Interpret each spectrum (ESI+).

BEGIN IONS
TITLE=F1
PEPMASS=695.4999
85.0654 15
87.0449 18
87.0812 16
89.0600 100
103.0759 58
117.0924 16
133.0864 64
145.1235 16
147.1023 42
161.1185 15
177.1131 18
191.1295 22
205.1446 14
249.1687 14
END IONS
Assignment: By mass alone: 89.0600 C4H9O2+, 87.0449 C4H7O2+. The spectrum may be mixed. Elutes at 3.2 min. Energy setting: 20.

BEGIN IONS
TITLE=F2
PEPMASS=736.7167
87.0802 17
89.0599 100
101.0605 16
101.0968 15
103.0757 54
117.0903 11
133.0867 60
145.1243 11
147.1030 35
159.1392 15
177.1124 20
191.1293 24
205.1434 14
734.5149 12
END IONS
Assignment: By mass alone: 89.0599 C4H9O2+. The spectrum may be mixed. Elutes at 3.2 min. Energy setting: 20.

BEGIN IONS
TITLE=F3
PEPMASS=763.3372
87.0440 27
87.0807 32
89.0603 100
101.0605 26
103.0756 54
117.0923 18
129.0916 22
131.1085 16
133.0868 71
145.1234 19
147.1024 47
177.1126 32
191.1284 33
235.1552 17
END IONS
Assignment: By mass alone: 89.0603 C4H9O2+, 87.0440 C4H7O2+. The spectrum may be mixed. Elutes at 3.2 min. Energy setting: 20.

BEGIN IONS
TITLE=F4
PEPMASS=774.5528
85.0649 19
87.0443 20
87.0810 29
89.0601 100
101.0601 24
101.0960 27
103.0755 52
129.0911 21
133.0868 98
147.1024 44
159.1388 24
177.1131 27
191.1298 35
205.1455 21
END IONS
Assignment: By mass alone: 89.0601 C4H9O2+, 87.0443 C4H7O2+. The spectrum may be mixed. Elutes at 3.2 min. Energy setting: 20.

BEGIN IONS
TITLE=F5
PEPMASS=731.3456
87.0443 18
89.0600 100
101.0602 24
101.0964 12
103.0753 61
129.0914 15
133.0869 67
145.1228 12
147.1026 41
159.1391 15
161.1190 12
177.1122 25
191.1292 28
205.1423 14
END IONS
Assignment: Formula candidates: C42H51O11+ (100% of fragment height); C35H55O16+ (100% of fragment height). By mass alone: 89.0600 C4H9O2+, 87.0443 C4H7O2+. The spectrum may be mixed. Elutes at 3.2 min. Energy setting: 20.

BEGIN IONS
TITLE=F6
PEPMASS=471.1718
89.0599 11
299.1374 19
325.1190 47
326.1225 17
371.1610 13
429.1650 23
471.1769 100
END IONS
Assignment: Mass differences fit C2H2O to 429.1650. By mass alone: 89.0599 C4H9O2+. Elutes at 3.2 min. Energy setting: 20.

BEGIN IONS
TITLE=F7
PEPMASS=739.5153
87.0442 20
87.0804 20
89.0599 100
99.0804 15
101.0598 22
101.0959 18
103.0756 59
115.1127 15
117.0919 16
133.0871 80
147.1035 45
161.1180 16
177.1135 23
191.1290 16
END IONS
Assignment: Formula candidates: C38H76O11P+ (100% of fragment height). By mass alone: 89.0599 C4H9O2+, 87.0442 C4H7O2+. The spectrum may be mixed. Elutes at 3.2 min. Energy setting: 20.

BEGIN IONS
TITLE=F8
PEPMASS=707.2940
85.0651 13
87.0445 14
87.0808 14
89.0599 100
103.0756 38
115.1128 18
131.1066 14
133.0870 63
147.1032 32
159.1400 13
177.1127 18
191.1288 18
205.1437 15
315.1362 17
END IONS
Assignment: By mass alone: 89.0599 C4H9O2+, 87.0445 C4H7O2+. The spectrum may be mixed. Elutes at 3.3 min. Energy setting: 20.

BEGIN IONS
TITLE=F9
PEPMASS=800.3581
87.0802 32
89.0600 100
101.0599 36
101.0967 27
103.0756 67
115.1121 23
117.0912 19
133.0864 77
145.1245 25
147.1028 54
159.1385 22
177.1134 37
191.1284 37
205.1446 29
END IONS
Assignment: By mass alone: 89.0600 C4H9O2+. The spectrum may be mixed. Elutes at 3.3 min. Energy setting: 20.

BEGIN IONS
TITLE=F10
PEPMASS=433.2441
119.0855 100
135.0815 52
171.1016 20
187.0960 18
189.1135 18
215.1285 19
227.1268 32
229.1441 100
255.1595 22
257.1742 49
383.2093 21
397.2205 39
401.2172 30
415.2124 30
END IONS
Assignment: Ion formula probably C22H33N4O5+. The call may need more than this one scan. Estimated probability 0.67. Elutes at 3.3 min. Energy setting: 20.
Peak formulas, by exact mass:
119.0855 C9H11+
135.0815 C9H11O+
171.1016 C9H15O3+
227.1268 C12H19O4+
383.2093 C21H27N4O3+ loss of CH6O2
397.2205 C22H29N4O3+ loss of 2 H2O
401.2172 C21H29N4O4+ loss of CH4O

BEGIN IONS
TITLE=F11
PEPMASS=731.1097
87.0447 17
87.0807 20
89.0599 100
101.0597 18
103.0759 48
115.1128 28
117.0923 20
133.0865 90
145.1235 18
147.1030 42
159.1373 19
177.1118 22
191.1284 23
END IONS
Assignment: Formula candidates: C32H27O20+ (100% of fragment height). By mass alone: 89.0599 C4H9O2+, 87.0447 C4H7O2+. The spectrum may be mixed. Elutes at 3.3 min. Energy setting: 20.

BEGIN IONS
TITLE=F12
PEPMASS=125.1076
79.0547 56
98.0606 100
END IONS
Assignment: Ion formula C7H13N2+; adduct and structure open. Another ion of the same compound would help confirm this. Much of the strong signal is not assigned to this ion. The spectrum may be mixed. Elutes at 3.3 min. Energy setting: 20.

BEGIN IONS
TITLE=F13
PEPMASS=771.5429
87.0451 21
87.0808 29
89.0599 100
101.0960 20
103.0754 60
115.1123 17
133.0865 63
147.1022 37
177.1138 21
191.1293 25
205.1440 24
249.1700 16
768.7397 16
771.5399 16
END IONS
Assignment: By mass alone: 89.0599 C4H9O2+, 87.0451 C4H7O2+. The spectrum may be mixed. Elutes at 3.3 min. Energy setting: 20.

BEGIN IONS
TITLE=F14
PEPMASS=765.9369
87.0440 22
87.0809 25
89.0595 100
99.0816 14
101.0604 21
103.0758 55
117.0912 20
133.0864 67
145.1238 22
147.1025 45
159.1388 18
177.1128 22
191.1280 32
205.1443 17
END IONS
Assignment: By mass alone: 89.0595 C4H9O2+, 87.0440 C4H7O2+. The spectrum may be mixed. Elutes at 3.3 min. Energy setting: 20.

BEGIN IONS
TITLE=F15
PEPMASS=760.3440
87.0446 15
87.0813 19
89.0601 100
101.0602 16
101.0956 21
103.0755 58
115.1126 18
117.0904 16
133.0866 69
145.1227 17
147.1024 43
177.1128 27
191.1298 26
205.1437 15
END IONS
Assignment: By mass alone: 89.0601 C4H9O2+, 87.0446 C4H7O2+. The spectrum may be mixed. Elutes at 3.3 min. Energy setting: 20.

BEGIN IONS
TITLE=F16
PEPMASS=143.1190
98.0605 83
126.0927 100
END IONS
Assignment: Likely 1-(3-aminopropyl)pyrrolidin-2-one, NCCCN1CCCC1=O (C7H14N2O, [M+H]+). Likely class: Pyrrolidines. Estimated probability 0.76. Elutes at 3.3 min. Energy setting: 20.
Candidates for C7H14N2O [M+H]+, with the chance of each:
0.76 1-(3-aminopropyl)pyrrolidin-2-one, NCCCN1CCCC1=O
0.24 something else
Peak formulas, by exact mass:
98.0605 C5H8NO+ loss of C2H7N
126.0927 C7H12NO+ loss of NH3

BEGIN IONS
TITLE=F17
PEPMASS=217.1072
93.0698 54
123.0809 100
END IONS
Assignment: Ion formula probably C10H17O5+. Another ion of the same compound would help confirm this. Estimated probability 0.88. Elutes at 3.4 min. Energy setting: 20.
Peak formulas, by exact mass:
93.0698 C7H9+ loss of C3H8O5
123.0809 C8H11O+ loss of C2H6O4

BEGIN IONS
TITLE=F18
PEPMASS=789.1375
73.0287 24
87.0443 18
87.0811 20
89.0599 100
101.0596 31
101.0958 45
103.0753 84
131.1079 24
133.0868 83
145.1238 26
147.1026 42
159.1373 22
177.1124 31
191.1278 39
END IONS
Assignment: By mass alone: 89.0599 C4H9O2+, 87.0443 C4H7O2+, 73.0287 C3H5O2+. The spectrum may be mixed. Elutes at 3.4 min. Energy setting: 20.

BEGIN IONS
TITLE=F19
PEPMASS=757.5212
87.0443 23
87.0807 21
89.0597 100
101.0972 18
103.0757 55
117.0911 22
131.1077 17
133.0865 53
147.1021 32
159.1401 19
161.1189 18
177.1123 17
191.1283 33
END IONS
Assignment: Formula candidates: C45H73O9+ (100% of fragment height). By mass alone: 89.0597 C4H9O2+, 87.0443 C4H7O2+. The spectrum may be mixed. Elutes at 3.4 min. Energy setting: 20.

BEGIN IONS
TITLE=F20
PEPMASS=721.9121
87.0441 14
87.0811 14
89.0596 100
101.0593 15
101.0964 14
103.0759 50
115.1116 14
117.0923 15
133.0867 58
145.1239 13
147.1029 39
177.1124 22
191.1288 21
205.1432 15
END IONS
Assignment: By mass alone: 89.0596 C4H9O2+, 87.0441 C4H7O2+. The spectrum may be mixed. Elutes at 3.4 min. Energy setting: 20.

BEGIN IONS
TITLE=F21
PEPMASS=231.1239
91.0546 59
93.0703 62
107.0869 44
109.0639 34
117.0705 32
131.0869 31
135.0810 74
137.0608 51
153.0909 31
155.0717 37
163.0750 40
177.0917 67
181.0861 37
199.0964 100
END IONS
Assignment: Ion formula probably C11H19O5+. The call may need more than this one scan. Estimated probability 0.63. Elutes at 3.5 min. Energy setting: 20.
Peak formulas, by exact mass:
91.0546 C7H7+ loss of C4H12O5
93.0703 C7H9+ loss of C4H10O5
107.0869 C8H11+ loss of C3H8O5
109.0639 C7H9O+ loss of C4H10O4
117.0705 C9H9+ loss of C2H10O5
131.0869 C10H11+ loss of CH8O5
135.0810 C9H11O+ loss of C2H8O4
137.0608 C8H9O2+ loss of C3H10O3
153.0909 C9H13O2+ loss of C2H6O3
155.0717 C8H11O3+ loss of C3H8O2
163.0750 C10H11O2+ loss of CH8O3
177.0917 C11H13O2+ loss of 3 H2O
181.0861 C10H13O3+ loss of CH6O2
199.0964 C10H15O4+ loss of CH4O

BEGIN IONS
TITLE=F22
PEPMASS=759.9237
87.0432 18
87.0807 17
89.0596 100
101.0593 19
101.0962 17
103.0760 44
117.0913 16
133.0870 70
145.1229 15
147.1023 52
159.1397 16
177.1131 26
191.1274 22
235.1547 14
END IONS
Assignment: By mass alone: 89.0596 C4H9O2+, 87.0432 C4H7O2+. The spectrum may be mixed. Elutes at 3.5 min. Energy setting: 20.

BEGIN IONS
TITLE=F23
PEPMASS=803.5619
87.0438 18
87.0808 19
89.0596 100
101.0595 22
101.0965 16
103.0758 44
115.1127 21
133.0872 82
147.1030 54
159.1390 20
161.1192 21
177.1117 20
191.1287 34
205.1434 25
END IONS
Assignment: By mass alone: 89.0596 C4H9O2+, 87.0438 C4H7O2+. The spectrum may be mixed. Elutes at 3.5 min. Energy setting: 20.

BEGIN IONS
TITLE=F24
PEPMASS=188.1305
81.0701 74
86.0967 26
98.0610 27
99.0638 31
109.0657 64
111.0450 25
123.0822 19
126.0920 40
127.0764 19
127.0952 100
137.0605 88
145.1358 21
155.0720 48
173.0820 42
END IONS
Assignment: Ion formula C9H18NO3+; adduct and structure open. Another ion of the same compound would help confirm this. Estimated probability 0.92. Elutes at 3.5 min. Energy setting: 20.
Peak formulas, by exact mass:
81.0701 C6H9+ loss of C3H9NO3
86.0967 C5H12N+ loss of C4H6O3
98.0610 C5H8NO+ loss of C4H10O2
109.0657 C7H9O+ loss of C2H9NO2
111.0450 C6H7O2+ loss of C3H11NO
123.0822 C8H11O+ loss of CH7NO2
126.0920 C7H12NO+ loss of C2H6O2
127.0764 C7H11O2+ loss of C2H7NO

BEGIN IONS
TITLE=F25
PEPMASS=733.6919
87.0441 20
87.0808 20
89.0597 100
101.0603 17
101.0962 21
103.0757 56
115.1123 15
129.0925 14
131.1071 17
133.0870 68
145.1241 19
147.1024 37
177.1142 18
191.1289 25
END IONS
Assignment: By mass alone: 89.0597 C4H9O2+, 87.0441 C4H7O2+. The spectrum may be mixed. Elutes at 3.5 min. Energy setting: 20.

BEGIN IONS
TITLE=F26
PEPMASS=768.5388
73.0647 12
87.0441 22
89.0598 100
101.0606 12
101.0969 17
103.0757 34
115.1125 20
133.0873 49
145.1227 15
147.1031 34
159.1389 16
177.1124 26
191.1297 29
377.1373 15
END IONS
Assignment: By mass alone: 89.0598 C4H9O2+, 87.0441 C4H7O2+. The spectrum may be mixed. Elutes at 3.5 min. Energy setting: 20.

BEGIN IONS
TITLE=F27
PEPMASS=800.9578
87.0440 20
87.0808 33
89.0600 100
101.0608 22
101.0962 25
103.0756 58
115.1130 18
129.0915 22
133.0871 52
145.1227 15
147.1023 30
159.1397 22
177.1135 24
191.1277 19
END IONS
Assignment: By mass alone: 89.0600 C4H9O2+, 87.0440 C4H7O2+. The spectrum may be mixed. Elutes at 3.6 min. Energy setting: 20.

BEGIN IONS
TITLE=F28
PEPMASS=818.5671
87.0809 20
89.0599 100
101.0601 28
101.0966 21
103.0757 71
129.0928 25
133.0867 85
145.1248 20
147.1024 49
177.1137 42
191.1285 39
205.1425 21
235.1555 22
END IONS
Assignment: By mass alone: 145.1248 C8H17O2+, 89.0599 C4H9O2+. The spectrum may be mixed. Elutes at 3.6 min. Energy setting: 20.

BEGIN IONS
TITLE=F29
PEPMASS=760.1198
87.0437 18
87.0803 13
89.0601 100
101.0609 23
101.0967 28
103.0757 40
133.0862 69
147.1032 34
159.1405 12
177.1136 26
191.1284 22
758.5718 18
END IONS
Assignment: By mass alone: 159.1405 C9H19O2+, 89.0601 C4H9O2+, 87.0437 C4H7O2+. The spectrum may be mixed. Elutes at 3.6 min. Energy setting: 20.

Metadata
Species: Homo sapiens
Mass spectrometer: Bruker Impact II QqTOF
Preparation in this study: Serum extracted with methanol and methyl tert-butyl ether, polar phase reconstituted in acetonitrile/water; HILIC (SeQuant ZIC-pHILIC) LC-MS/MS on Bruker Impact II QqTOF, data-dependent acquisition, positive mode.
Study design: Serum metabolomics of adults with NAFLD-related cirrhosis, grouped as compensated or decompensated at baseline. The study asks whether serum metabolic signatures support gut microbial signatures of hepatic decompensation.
Clinical group: compensated NAFLD-related cirrhosis
Material: serum
Method: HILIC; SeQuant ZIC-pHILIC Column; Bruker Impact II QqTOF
Sample metadata: chromatography: HILIC; SeQuant ZIC-pHILIC Column
Data set: Cirrhosis-related metabolomics study
Repository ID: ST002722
